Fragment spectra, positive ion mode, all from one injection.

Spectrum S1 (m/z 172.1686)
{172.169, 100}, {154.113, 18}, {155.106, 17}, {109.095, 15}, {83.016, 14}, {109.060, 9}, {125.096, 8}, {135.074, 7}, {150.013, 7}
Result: Ion formula probably C10H22NO+. A better scan would help confirm this. RT = 260 s

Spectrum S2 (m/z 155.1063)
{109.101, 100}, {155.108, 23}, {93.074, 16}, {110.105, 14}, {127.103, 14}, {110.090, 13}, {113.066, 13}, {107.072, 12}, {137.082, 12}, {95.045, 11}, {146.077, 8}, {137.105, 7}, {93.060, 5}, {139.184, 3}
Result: Ion C9H15O2+, likely [M+H]+ of C9H14O2; structure open. RT = 260 s

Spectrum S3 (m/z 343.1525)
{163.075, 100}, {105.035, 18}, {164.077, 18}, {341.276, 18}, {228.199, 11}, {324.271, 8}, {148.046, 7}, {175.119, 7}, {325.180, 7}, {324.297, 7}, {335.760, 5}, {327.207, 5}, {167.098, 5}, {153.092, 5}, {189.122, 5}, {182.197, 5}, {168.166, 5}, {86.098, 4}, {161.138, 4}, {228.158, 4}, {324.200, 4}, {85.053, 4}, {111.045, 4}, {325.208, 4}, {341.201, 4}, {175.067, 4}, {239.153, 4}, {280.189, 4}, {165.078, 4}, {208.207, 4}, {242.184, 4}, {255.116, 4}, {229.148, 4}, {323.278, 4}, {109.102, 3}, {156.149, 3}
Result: Tentatively Di(propylene glycol) dibenzoate, CC(COCC(C)OC(=O)c1ccccc1)OC(=O)c1ccccc1 (C20H22O5, [M+H]+). RT = 261 s.
Chance of each structure for C20H22O5 [M+H]+: Di(propylene glycol) dibenzoate, CC(COCC(C)OC(=O)c1ccccc1)OC(=O)c1ccccc1, p=0.52 | 2-(2-benzoyloxypropoxy)propyl benzoate, CC(COC(=O)c1ccccc1)OCC(C)OC(=O)c1ccccc1, p=0.06 | 3-(3-benzoyloxypropoxy)propyl benzoate, O=C(OCCCOCCCOC(=O)c1ccccc1)c1ccccc1, p=0.04 | not listed, p=0.38
Annotated peaks: 163.075 = C10H11O2+ | 153.092 = C9H13O2+ | 111.045 = C6H7O2+ | 105.035 = C7H5O+

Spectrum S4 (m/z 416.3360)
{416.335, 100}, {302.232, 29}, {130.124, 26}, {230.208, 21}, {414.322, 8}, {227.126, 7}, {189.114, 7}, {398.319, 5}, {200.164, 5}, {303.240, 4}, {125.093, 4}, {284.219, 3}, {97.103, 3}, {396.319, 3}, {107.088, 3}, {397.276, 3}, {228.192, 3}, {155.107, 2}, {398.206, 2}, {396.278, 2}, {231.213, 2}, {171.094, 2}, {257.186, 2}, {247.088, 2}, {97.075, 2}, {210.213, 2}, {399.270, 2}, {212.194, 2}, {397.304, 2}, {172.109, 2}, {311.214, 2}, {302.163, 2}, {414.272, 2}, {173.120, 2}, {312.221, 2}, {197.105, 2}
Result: Ion formula probably C23H46NO5+. A better scan would help confirm this. RT = 262 s.
Annotated peaks: 416.335 = precursor | 302.232 = C16H32NO4+ | 284.219 = C16H30NO3+ | 227.126 = C12H19O4+ | 200.164 = C11H22NO2+ | 189.114 = C9H17O4+ | 155.107 = C9H15O2+ | 130.124 = C7H16NO+ | 97.103 = C7H13+

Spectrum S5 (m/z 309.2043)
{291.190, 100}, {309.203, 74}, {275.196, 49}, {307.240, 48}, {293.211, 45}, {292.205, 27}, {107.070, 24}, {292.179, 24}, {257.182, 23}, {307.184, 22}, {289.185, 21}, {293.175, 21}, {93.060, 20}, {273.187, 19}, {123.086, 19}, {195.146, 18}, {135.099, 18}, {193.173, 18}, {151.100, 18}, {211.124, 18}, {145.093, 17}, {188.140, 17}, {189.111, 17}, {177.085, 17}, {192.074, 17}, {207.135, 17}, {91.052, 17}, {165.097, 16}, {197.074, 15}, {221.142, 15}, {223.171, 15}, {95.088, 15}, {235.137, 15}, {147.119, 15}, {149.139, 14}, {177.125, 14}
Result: Ion formula probably C18H29O4+. A better scan would help confirm this. RT = 262 s

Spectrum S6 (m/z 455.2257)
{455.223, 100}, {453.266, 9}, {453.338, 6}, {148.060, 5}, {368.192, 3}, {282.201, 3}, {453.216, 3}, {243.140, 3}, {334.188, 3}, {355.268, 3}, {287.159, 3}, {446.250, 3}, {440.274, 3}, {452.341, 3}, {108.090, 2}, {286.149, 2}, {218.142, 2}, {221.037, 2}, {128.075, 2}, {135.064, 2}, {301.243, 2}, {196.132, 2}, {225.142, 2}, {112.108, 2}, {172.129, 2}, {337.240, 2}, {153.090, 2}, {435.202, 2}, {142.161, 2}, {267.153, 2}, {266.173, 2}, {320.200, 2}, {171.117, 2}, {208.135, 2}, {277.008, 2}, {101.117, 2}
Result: Ion formula probably C21H36NaO9+. This ion alone may not settle the call. RT = 263 s

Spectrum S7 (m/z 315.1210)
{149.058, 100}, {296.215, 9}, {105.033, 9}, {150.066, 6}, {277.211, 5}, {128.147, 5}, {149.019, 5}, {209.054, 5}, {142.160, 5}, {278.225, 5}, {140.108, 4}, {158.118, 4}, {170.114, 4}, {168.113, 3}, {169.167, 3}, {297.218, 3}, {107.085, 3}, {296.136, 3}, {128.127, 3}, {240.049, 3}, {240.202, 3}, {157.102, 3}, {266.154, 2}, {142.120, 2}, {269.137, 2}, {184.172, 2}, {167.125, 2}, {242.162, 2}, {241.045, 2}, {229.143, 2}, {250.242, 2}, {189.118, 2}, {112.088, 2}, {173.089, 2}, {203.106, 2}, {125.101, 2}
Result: Ion formula probably C18H19O5+. Much of the strong signal is not assigned to this ion. RT = 265 s

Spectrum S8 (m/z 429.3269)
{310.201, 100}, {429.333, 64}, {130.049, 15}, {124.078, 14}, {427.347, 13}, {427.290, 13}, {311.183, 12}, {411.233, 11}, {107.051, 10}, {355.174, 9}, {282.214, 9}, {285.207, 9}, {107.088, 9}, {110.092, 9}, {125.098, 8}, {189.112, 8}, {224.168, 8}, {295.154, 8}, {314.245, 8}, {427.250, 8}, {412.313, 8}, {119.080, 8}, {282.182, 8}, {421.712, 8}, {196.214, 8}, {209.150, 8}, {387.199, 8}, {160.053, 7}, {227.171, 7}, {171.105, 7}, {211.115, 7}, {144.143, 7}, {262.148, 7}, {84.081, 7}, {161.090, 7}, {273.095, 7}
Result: Ion formula probably C23H45N2O5+. A better scan would help confirm this. RT = 265 s

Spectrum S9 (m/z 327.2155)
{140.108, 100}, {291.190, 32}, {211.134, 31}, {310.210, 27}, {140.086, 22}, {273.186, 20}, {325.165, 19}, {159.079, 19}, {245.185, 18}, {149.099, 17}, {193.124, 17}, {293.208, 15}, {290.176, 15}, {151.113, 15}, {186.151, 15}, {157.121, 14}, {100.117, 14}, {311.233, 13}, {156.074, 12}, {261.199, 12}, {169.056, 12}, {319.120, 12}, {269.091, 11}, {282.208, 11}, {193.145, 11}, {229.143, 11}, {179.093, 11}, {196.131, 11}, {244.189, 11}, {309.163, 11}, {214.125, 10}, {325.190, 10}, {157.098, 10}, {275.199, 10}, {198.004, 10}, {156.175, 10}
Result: Ion formula probably C18H31O5+. A better scan would help confirm this. Much of the strong signal is not assigned to this ion. RT = 267 s

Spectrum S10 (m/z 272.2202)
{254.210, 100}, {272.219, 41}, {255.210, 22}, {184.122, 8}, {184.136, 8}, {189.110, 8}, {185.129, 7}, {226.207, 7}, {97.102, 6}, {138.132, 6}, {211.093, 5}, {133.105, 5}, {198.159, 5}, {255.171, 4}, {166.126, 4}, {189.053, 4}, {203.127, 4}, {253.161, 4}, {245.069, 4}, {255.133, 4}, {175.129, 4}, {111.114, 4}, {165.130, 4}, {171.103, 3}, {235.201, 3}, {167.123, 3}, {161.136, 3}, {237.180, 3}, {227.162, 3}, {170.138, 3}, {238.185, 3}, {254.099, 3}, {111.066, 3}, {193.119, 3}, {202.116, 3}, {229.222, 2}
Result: Ion C15H30NO3+, likely [M+H]+ of C15H29NO3; structure open. RT = 268 s.
Annotated peaks: 254.210 = C15H28NO2+ loss of H2O | 97.102 = C7H13+

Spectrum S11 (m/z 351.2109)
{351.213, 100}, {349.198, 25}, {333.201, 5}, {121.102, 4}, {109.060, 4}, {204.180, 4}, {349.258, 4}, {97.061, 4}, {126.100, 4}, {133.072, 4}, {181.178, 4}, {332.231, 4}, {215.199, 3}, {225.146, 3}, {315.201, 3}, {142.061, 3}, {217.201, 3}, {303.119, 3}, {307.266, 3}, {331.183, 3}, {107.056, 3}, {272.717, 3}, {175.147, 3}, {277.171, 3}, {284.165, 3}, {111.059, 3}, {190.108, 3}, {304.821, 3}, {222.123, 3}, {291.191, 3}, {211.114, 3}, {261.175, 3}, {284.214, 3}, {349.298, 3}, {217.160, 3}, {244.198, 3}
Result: Ion formula probably C18H32NaO5+. This ion alone may not settle the call. RT = 268 s

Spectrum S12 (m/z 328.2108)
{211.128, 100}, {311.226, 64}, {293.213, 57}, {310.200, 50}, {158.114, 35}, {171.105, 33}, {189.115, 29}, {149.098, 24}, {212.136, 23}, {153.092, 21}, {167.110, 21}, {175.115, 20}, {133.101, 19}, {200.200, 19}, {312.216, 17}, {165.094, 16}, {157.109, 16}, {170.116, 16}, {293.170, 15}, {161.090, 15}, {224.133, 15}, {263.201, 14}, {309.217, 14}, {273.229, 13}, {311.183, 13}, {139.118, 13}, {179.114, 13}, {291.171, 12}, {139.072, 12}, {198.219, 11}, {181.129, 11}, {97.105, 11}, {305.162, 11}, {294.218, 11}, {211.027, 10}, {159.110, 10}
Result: Ion formula probably C17H30NO5+. Much of the strong signal is not assigned to this ion. RT = 268 s

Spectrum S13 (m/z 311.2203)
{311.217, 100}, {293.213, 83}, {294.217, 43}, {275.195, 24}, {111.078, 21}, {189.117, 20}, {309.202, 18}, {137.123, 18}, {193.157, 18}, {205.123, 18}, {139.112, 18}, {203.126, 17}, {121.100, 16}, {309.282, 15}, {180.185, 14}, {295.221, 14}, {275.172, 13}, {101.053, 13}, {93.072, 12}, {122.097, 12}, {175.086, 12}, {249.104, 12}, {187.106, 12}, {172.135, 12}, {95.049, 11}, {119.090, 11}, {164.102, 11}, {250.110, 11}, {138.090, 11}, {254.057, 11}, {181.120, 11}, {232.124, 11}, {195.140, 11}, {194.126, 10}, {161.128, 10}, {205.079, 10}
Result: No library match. Formula: undetermined. Neutral losses: H2O to 293.213. Small ions: 122.097 C8H12N+. RT = 269 s

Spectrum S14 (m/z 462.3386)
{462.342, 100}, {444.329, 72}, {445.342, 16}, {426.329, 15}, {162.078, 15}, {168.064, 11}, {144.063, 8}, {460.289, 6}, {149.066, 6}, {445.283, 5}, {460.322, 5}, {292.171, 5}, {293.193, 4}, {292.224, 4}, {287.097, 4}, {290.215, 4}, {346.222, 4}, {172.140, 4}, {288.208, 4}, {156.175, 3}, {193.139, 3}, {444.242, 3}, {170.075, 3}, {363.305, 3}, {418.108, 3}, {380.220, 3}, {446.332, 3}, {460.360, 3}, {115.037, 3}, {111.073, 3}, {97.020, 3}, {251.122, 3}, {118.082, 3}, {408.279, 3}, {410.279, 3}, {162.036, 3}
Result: Composition C24H48NO7+; not identified further. A better scan would help confirm this. RT = 269 s.
Annotated peaks: 462.342 = precursor | 444.329 = C24H46NO6+ loss of H2O | 346.222 = C17H32NO6+ | 168.064 = C8H10NO3+ | 162.078 = C6H12NO4+ | 156.175 = C10H22N+

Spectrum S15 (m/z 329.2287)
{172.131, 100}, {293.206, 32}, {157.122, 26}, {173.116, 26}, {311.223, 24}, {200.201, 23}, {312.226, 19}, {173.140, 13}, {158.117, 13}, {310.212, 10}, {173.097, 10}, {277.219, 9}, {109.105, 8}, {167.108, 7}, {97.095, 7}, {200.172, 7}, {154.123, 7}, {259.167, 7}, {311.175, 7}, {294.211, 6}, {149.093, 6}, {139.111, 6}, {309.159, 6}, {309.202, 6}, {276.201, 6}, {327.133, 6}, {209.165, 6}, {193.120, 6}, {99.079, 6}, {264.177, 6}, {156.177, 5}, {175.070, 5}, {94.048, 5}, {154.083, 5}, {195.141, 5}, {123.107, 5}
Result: Ion formula probably C18H33O5+. A better scan would help confirm this. RT = 270 s

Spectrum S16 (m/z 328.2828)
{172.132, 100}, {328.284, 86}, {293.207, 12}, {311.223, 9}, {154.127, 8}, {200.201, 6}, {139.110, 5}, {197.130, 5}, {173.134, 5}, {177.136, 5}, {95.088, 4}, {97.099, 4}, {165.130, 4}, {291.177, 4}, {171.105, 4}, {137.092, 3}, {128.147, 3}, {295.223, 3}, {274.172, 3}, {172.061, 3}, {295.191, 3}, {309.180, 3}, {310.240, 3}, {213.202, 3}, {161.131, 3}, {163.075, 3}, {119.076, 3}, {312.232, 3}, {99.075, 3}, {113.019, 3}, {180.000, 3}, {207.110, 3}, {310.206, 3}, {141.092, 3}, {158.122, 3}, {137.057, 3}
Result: Ion C19H38NO3+, likely [M+H]+ of C19H37NO3; structure open. RT = 271 s.
Annotated peaks: 328.284 = precursor | 200.201 = C12H26NO+ | 172.132 = C9H18NO2+

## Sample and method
Source: Homo sapiens
Mass spectrometer: maXis
Study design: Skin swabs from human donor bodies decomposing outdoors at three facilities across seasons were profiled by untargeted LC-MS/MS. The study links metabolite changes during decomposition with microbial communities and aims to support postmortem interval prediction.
This injection: method: reverse phase C18, positive ESI, maXis II; clinical group: deceased; treatment: decomposition of donor body outdoors; material: skin swab; extract: 80% methanol
Title: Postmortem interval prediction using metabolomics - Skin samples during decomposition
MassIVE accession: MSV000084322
